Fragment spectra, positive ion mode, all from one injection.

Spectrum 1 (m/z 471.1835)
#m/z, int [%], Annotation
471.1813, 100, C20H32NaO11+ (precursor)
447.3467, 1, 
385.1460, 13, C16H26NaO9+ loss of C4H6O2
367.1353, 18, C16H24NaO8+ loss of C4H8O3
299.1092, 22, C12H20NaO7+ loss of C8H12O4
299.0789, 1, 
281.0988, 38, C12H18NaO6+ loss of C8H14O5
213.0732, 14, C8H14NaO5+
195.0622, 19, C8H12NaO4+
173.0949, 1, 
147.1162, 1, 
147.0795, 1, 
133.1005, 2, C10H13+
123.0795, 1, 
119.0855, 1, 
107.0853, 2, C8H11+
97.0646, 1, 
95.0851, 1, 
Assignment: Likely CC(O)CC(=O)OC(C)CC(=O)OC(C)CC(=O)OC(C)CC(=O)OC(C)CC(=O)O (C20H32O11, [M+Na]+). Likely class: Carboxylic acids and derivatives. Confidence 0.77. Eluted at 7.2 min.
Chance of each structure for C20H32O11 [M+Na]+: CC(O)CC(=O)OC(C)CC(=O)OC(C)CC(=O)OC(C)CC(=O)OC(C)CC(=O)O, p=0.77; something else, p=0.23

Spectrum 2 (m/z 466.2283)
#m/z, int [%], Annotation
466.2243, 23, C20H36NO11+ (precursor)
449.2164, 11, 
431.2083, 20, 
413.1952, 13, 
403.2133, 10, 
385.1983, 10, 
367.1903, 9, 
345.1544, 9, C16H25O8+ loss of C4H11NO3
277.1281, 17, C12H21O7+ loss of C8H15NO4
259.1165, 32, C12H19O6+
191.0911, 18, C8H15O5+
173.0810, 32, C8H13O4+
155.0701, 100, C8H11O3+
126.1274, 11, 
119.0856, 10, C9H11+
109.1010, 9, C8H13+
105.0545, 10, C4H9O3+
87.0440, 54, C4H7O2+
Assignment: Tentatively CC(O)CC(=O)OC(C)CC(=O)OC(C)CC(=O)OC(C)CC(=O)OC(C)CC(=O)O or a related isomer (C20H32O11, [M+NH4]+). Confidence 0.50. Eluted at 7.2 min.
Chance of each structure for C20H32O11 [M+NH4]+: CC(O)CC(=O)OC(C)CC(=O)OC(C)CC(=O)OC(C)CC(=O)OC(C)CC(=O)O, p=0.29; something else, p=0.71

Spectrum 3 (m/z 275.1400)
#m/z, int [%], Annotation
275.1368, 35, C15H19N2O3+ (precursor)
258.1119, 100, C15H16NO3+ loss of NH3
257.1538, 4, 
257.1249, 5, 
247.1800, 30, 
230.1176, 19, C14H16NO2+ loss of CH3NO
229.1706, 7, 
229.1342, 29, C14H17N2O+ loss of CH2O2
215.1412, 5, 
212.1076, 4, 
202.1221, 6, C13H16NO+ loss of C2H3NO2
202.0856, 9, C12H12NO2+ loss of C3H7NO
190.0855, 3, 
188.1063, 4, 
164.0703, 7, C9H10NO2+ loss of C6H9NO
138.0911, 22, C8H12NO+ loss of C7H7NO2
138.0547, 43, C7H8NO2+ loss of C8H11NO
119.0856, 3, 
Assignment: Likely formula C15H18N2O3 ([M+H]+, ion C15H19N2O3+). Confidence 0.83. Eluted at 7.2 min.

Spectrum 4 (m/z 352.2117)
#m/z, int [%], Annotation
352.2131, 71, C19H30NO5+ (precursor)
335.1844, 57, C19H27O5+ loss of NH3
335.1474, 41, 
334.2732, 100, 
334.2048, 12, 
317.1740, 70, C19H25O4+ loss of H2O + NH3
317.1378, 26, 
302.1742, 13, C18H24NO3+ loss of CH6O2
299.1630, 47, C19H23O3+ loss of 2 H2O + NH3
289.1790, 23, C18H25O3+ loss of CH5NO2
289.1426, 20, C17H21O4+ loss of C2H9NO
271.1684, 36, C18H23O2+ loss of CH7NO3
271.1324, 11, C17H19O3+ loss of C2H11NO2
257.1534, 13, C17H21O2+ loss of C2H9NO3
243.1373, 12, C16H19O2+ loss of C3H11NO3
138.0914, 13, 
133.1012, 11, C10H13+
81.0698, 11, C6H9+
Assignment: Likely formula C19H26O5 ([M+NH4]+, ion C19H30NO5+). Confidence 0.98. Eluted at 7.2 min.

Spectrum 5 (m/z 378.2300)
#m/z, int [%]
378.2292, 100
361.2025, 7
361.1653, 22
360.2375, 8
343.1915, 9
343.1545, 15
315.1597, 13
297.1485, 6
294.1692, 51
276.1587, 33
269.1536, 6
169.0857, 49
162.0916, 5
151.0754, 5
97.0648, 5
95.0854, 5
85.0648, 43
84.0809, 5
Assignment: Neutral losses: NH3 to 361.2025, H2O + NH3 to 343.1915. By mass alone: 97.0648 C6H9O+, 95.0854 C7H11+, 85.0648 C5H9O+, 84.0809 C5H10N+. Eluted at 7.3 min.

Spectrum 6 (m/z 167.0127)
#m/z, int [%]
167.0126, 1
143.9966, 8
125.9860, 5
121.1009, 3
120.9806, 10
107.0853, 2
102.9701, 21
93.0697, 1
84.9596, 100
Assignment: Likely inorganic or metal-containing ion. Confidence 0.80. Eluted at 7.3 min.

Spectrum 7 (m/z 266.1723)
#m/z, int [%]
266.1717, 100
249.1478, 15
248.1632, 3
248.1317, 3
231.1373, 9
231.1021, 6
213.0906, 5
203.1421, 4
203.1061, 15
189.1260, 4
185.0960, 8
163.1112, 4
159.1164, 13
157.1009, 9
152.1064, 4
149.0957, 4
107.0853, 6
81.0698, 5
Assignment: Ion formula probably C13H25NNaO3+. This ion alone may not settle the call. Eluted at 7.3 min.

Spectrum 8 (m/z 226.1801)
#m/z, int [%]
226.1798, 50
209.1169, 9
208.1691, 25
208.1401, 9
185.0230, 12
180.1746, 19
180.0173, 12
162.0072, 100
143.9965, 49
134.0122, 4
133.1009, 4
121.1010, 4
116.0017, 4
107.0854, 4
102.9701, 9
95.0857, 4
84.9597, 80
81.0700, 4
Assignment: Ion formula probably C13H24NO2+. Some main peaks are unassigned, so the spectrum may be mixed. Eluted at 7.4 min.

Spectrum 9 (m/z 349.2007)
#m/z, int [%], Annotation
349.1990, 100, C20H29O5+ (precursor)
331.1895, 40, C20H27O4+ loss of H2O
331.1524, 30, 
313.1791, 24, C20H25O3+ loss of 2 H2O
313.1421, 12, 
303.1580, 12, C18H23O4+ loss of C2H6O
285.1842, 15, C19H25O2+ loss of CH2O2 + H2O
271.1685, 14, C18H23O2+ loss of C2H6O3
159.1170, 14, C12H15+ loss of C8H14O5
157.1010, 13, C12H13+ loss of C8H16O5
151.0752, 18, C9H11O2+ loss of C11H18O3
133.1010, 14, C10H13+
121.1012, 16, C9H13+
121.0648, 12, C8H9O+
119.0848, 13, C9H11+
109.1010, 17, C8H13+
109.0647, 15, C7H9O+
107.0853, 15, C8H11+
Assignment: Likely formula C20H28O5 ([M+H]+, ion C20H29O5+). Confidence 0.88. Eluted at 7.4 min.

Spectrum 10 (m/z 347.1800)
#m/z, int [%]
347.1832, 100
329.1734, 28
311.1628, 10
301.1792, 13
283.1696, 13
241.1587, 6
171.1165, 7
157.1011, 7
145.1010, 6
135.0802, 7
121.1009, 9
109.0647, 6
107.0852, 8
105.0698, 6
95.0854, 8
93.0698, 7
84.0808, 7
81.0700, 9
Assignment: By mass alone: 171.1165 C13H15+, 157.1011 C12H13+, 145.1010 C11H13+, 135.0802 C9H11O+, 121.1009 C9H13+, 109.0647 C7H9O+, 107.0852 C8H11+, 105.0698 C8H9+, 95.0854 C7H11+, 93.0698 C7H9+, 84.0808 C5H10N+, 81.0700 C6H9+. Possible markers: 84.0808 (lysine or pipecolate immonium). Eluted at 7.4 min.

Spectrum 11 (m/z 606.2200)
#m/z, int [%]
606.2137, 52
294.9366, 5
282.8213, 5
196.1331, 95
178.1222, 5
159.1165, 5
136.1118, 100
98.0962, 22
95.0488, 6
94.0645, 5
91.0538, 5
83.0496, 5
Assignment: By mass alone: 159.1165 C12H15+, 136.1118 C9H14N+, 98.0962 C6H12N+, 95.0488 C6H7O+. Ranked ion formulas (unconfirmed): C29H36NO13+ (score 0.16, explains 90%). Eluted at 7.4 min.

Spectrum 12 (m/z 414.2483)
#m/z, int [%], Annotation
303.1942, 20, C19H27O3+ loss of C2H9NO4
285.1838, 18, C19H25O2+ loss of C2H11NO5
214.1434, 26, C11H20NO3+
207.1013, 20, C12H15O3+
201.1116, 31, C10H17O4+
183.1014, 100, C10H15O3+
165.0907, 58, C10H13O2+
143.0700, 47, C7H11O3+
139.1114, 22, C9H15O+
137.0958, 23, C9H13O+
125.0595, 38, C7H9O2+
123.0799, 19, C8H11O+
121.1006, 16, C9H13+
109.0646, 30, C7H9O+
107.0852, 21, C8H11+
95.0853, 30, C7H11+
95.0489, 33, C6H7O+
83.0492, 39, C5H7O+
Assignment: Likely formula C21H35NO7 ([M+H]+, ion C21H36NO7+). Confidence 0.90. Eluted at 7.4 min.

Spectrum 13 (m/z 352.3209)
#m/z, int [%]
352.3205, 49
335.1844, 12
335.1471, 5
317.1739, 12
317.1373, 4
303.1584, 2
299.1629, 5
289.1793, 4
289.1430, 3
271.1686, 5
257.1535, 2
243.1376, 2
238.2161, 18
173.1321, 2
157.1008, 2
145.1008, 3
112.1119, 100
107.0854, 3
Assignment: By mass alone: 112.1119 C7H14N+. Ranked ion formulas (unconfirmed): C22H42NO2+ (score 0.35, explains 48%). Eluted at 7.4 min.

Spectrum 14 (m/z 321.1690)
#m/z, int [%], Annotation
321.1678, 100, C18H25O5+ (precursor)
303.1948, 21, 
303.1582, 48, C18H23O4+ loss of H2O
285.1480, 19, C18H21O3+ loss of 2 H2O
275.1636, 21, C17H23O3+ loss of CH2O2
261.1483, 16, C16H21O3+ loss of C2H4O2
257.1532, 20, C17H21O2+ loss of CH2O2 + H2O
243.1379, 14, C16H19O2+ loss of C2H6O3
235.1326, 16, C14H19O3+ loss of C4H6O2
229.1590, 12, C16H21O+ loss of C2H4O4
175.1114, 13, C12H15O+ loss of C6H10O4
145.1009, 18, C11H13+ loss of C7H12O5
119.0854, 14, C9H11+
109.1014, 13, C8H13+
109.0647, 14, C7H9O+
107.0854, 18, C8H11+
105.0698, 12, C8H9+
81.0700, 13, C6H9+
Assignment: Likely formula C18H24O5 ([M+H]+, ion C18H25O5+). Confidence 0.89. Eluted at 7.5 min.

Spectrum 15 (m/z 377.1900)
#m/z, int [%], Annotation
377.1930, 100, C19H30NaO6+ (precursor)
359.1848, 14, 
341.2106, 6, 
341.1737, 6, 
331.1902, 6, 
313.1774, 8, C18H26NaO3+ loss of CH2O2 + H2O
173.0959, 6, C12H13O+
159.1169, 6, C12H15+
135.0804, 7, C9H11O+
133.1009, 7, C10H13+
121.1011, 6, C9H13+
119.0853, 7, C9H11+
109.1010, 6, C8H13+
109.0647, 7, C7H9O+
107.0854, 6, C8H11+
105.0698, 6, C8H9+
95.0856, 7, C7H11+
93.0698, 6, C7H9+
Assignment: Ion formula probably C19H30NaO6+. Confidence 0.76. Eluted at 7.5 min.

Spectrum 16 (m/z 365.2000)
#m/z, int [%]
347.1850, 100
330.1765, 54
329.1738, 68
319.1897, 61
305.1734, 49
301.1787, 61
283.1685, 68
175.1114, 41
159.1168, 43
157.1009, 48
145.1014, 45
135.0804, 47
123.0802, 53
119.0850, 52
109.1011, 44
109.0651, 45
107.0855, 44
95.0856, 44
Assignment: Likely calcium adduct ion: CaC16H36NO3Cl+. This scan alone may not settle the call. Confidence 0.60. Eluted at 7.5 min.

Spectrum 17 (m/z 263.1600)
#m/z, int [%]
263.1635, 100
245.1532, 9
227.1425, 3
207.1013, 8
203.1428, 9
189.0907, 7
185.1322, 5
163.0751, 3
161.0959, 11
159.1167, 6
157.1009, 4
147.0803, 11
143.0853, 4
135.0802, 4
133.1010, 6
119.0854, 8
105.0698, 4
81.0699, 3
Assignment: By mass alone: 81.0699 C6H9+. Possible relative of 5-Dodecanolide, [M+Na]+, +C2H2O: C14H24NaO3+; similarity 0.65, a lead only. Eluted at 7.5 min.

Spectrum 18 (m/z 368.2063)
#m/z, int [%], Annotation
368.2086, 12, C19H30NO6+ (precursor)
351.1795, 100, C19H27O6+ loss of NH3
333.2063, 24, 
333.1688, 79, C19H25O5+ loss of H2O + NH3
327.1562, 32, 
319.1534, 13, C18H23O5+ loss of CH7NO
315.1950, 20, 
315.1580, 25, C19H23O4+ loss of 2 H2O + NH3
309.1688, 12, C17H25O5+ loss of C2H5NO
305.1734, 40, C18H25O4+ loss of CH5NO2
287.1634, 38, C18H23O3+ loss of CH7NO3
273.1477, 16, C17H21O3+ loss of C2H9NO3
269.1538, 13, C18H21O2+ loss of CH9NO4
263.1632, 12, C16H23O3+ loss of C3H7NO3
259.1694, 14, C17H23O2+ loss of C2H7NO4
245.1534, 21, C16H21O2+ loss of C3H9NO4
227.1426, 12, C16H19O+ loss of C3H11NO5
109.0646, 11, C7H9O+
Assignment: Likely formula C19H26O6 ([M+NH4]+, ion C19H30NO6+). This scan alone may not settle the call. Confidence 0.92. Eluted at 7.5 min.

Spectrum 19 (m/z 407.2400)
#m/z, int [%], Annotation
407.2420, 96, C21H36NaO6+ (precursor)
389.1924, 3, 
372.1874, 2, 
343.1895, 3, 
335.1820, 100, C17H28NaO5+ loss of C4H8O
317.1716, 10, C17H26NaO4+ loss of C4H10O2
219.0995, 2, 
201.0882, 3, 
137.0960, 2, 
133.1011, 2, 
121.1009, 2, 
109.1012, 2, 
107.0853, 2, 
105.0696, 2, 
95.0853, 2, 
95.0489, 2, 
93.0698, 2, 
85.0648, 2, 
Assignment: Ion formula probably C21H36NaO6+. Confidence 0.75. Eluted at 7.6 min.

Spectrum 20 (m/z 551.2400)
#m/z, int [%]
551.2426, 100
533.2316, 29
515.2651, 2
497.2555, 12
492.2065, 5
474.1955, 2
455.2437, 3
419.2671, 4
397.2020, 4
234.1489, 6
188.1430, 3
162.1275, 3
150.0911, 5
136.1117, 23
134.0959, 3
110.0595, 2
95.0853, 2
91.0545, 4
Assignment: By mass alone: 162.1275 C11H16N+, 150.0911 C9H12NO+, 136.1117 C9H14N+, 134.0959 C9H12N+, 95.0853 C7H11+, 91.0545 C7H7+. Eluted at 7.6 min.

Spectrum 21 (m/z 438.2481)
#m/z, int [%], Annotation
438.2500, 95, C23H36NO7+ (precursor)
421.1758, 39, 
420.2388, 100, C23H34NO6+ loss of H2O
403.2198, 38, 
403.1646, 48, 
385.2032, 34, 
375.1767, 27, 
367.1895, 20, C23H27O4+ loss of H9NO3
357.2059, 27, C22H29O4+ loss of CH7NO3
357.1683, 24, C21H25O5+ loss of C2H11NO2
339.1945, 20, C22H27O3+ loss of CH9NO4
206.1174, 18, C12H16NO2+
161.0958, 20, C11H13O+
133.1010, 22, C10H13+
114.0549, 23, C5H8NO2+
109.1012, 21, C8H13+
109.0647, 19, C7H9O+
81.0700, 21, C6H9+
Assignment: Ion formula probably C23H36NO7+. Confidence 0.52. Eluted at 7.6 min.

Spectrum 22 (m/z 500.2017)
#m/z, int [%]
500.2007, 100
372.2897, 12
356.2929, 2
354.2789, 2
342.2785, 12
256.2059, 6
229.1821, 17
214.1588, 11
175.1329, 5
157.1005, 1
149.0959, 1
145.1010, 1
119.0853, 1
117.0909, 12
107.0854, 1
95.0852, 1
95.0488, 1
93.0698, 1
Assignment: By mass alone: 157.1005 C12H13+, 149.0959 C10H13O+, 145.1010 C11H13+, 119.0853 C9H11+, 117.0909 C6H13O2+, 107.0854 C8H11+, 95.0852 C7H11+, 93.0698 C7H9+. Eluted at 7.6 min.

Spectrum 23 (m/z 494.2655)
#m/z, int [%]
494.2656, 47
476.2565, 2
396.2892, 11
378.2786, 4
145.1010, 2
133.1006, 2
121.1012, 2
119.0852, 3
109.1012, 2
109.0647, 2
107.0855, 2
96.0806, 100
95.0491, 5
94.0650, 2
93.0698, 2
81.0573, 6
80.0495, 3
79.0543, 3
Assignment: Neutral losses: H3PO4 to 396.2892. Ranked ion formulas (unconfirmed): C26H41NO6P+ (score 0.85, explains 95%). If right, neutral C26H40NO6P, [M+H]+. Under C26H41NO6P+: assigned ions: 396.2892 C26H38NO2+, 96.0806 C6H10N+, 95.0491 C6H7O+. Eluted at 7.7 min.

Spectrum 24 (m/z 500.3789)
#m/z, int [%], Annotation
483.3512, 6, C24H51O9+ loss of NH3
464.2832, 32, 
339.2686, 9, 
233.1745, 14, C12H25O4+
208.0638, 6, 
175.1475, 5, C13H19+
175.1327, 43, C9H19O3+
126.0220, 12, 
123.0799, 3, 
121.1010, 7, C9H13+
117.0908, 100, C6H13O2+
115.0752, 10, C6H11O2+
109.1011, 4, 
107.0855, 6, C8H11+
105.0699, 6, C8H9+
99.0803, 8, C6H11O+
93.0695, 6, C7H9+
81.0699, 6, C6H9+
Assignment: Likely PPG (8), CC(O)COC(C)COC(C)COC(C)COC(C)COC(C)COC(C)COC(C)CO or a close isomer (C24H50O9, [M+NH4]+). Likely class: Organooxygen compounds. Confidence 0.81. Eluted at 7.7 min.
Chance of each structure for C24H50O9 [M+NH4]+: PPG (8), CC(O)COC(C)COC(C)COC(C)COC(C)COC(C)COC(C)COC(C)CO, p=0.21; something else, p=0.79

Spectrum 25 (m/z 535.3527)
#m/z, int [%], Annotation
535.3515, 100, C33H47N2O4+ (precursor)
503.3187, 16, 
491.3626, 68, C32H47N2O2+ loss of CO2
475.3267, 3, 
473.3541, 4, C32H45N2O+ loss of CH2O3
256.2070, 3, 
229.1832, 8, C16H23N+•
214.1585, 13, C15H20N+
157.1017, 3, C12H13+
133.1013, 4, C10H13+
131.0858, 3, C10H11+
121.1014, 3, C9H13+
117.0699, 3, C9H9+
109.1014, 4, C8H13+
107.0859, 3, C8H11+
95.0855, 3, C7H11+
93.0701, 3, C7H9+
79.0541, 3, 
Assignment: Ion formula probably C33H47N2O4+. This scan alone may not settle the call. Confidence 0.72. Eluted at 7.8 min.
